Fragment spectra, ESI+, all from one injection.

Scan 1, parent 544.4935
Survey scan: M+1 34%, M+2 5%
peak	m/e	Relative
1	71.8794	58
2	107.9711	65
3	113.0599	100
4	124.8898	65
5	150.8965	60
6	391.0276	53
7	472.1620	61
Best ion formula, uncertain: C32H66NO5+. Some main peaks are unassigned, so the spectrum may be mixed. It comes off at 925 s. Collision energy 30.

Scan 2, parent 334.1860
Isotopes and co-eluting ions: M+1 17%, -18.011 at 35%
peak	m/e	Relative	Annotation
1	71.9768	43
2	97.0644	100	C6H9O+
3	101.0598	70	C5H9O2+
4	113.0594	78	C6H9O2+
5	131.0696	43	C6H11O3+
6	180.1043	47
Ion C15H28NO7+, likely [M+NH4]+ of C15H24O7; structure open. Confidence 0.76. It comes off at 926 s. Collision energy 30.

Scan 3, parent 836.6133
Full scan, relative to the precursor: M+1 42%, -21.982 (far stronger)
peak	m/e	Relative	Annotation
1	146.9818	100	C2H5NaO4P+
2	174.1947	8
3	184.0733	18
4	272.1010	8	C10H20NNaO4P+
5	296.9487	7
6	599.7928	8
7	631.5648	38	C41H75O4+
8	653.5486	65
9	777.5322	41
10	836.6118	24	C46H88NNaO8P+ precursor
Probably PC 38:2, C46H88NO8P, as [M+Na]+. This ion alone may not settle the call. Confidence 0.85. It comes off at 926 s. Collision energy 30.

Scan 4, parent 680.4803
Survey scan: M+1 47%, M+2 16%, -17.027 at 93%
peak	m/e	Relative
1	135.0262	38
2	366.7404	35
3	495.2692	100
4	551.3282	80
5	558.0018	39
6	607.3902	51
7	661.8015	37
Best ion formula, uncertain: C42H67NO4P+. A better scan would help confirm this. It comes off at 926 s. Collision energy 30.

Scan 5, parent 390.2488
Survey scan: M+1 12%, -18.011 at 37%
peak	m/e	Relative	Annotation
1	71.0855	11	C5H11+
2	88.1120	12	C5H14N+
3	149.0230	100	C8H5O3+
4	167.0341	22	C8H7O4+
5	292.2450	6
Best ion formula, uncertain: C19H36NO7+. This ion alone may not settle the call. Confidence 0.61. It comes off at 926 s. Collision energy 30.

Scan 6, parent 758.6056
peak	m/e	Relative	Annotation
1	81.0698	8	C6H9+
2	83.0854	5	C6H11+
3	95.0853	10	C7H11+
4	97.1008	5	C7H13+
5	109.1008	7	C8H13+
6	111.1164	3
7	121.1011	4	C9H13+
8	123.1167	4
9	135.1169	4
10	184.0731	26	C5H15NO4P+
11	265.2530	4	C18H33O+
12	617.5499	100	C40H73O4+
13	618.5525	12
Ion C43H85NO7P+, likely [M+H]+ of C43H84NO7P; structure open. A better scan would help confirm this. Confidence 0.79. The spectrum may be mixed. It comes off at 926 s. Collision energy 30.

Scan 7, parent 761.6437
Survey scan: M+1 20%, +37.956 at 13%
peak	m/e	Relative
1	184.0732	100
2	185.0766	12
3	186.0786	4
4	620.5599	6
[M+H]+ of SM 38:1;O2, C43H87N2O6P. The selected precursor is its M+2 isotope peak. Confidence 0.92. It comes off at 926 s. Collision energy 30.

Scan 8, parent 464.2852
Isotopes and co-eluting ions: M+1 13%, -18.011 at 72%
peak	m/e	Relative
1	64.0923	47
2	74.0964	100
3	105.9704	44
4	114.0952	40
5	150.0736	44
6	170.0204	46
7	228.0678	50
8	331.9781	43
Best ion formula, uncertain: C22H42NO9+. This ion alone may not settle the call. Some main peaks are unassigned, so the spectrum may be mixed. It comes off at 927 s. Collision energy 30.

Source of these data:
Source: Caenorhabditis elegans
Mass spectrometer: Thermo Orbitrap ID-X Tribrid
Study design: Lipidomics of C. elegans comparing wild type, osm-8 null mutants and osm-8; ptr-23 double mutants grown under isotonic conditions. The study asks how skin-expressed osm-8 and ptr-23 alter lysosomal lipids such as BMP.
Genotype: wild type
Time: day 1 adult
Medium: NGM plates with OP50, 51 mM NaCl
Method: positive mode lipidomics, C18
Material: whole worms (day 1 adults)
Project: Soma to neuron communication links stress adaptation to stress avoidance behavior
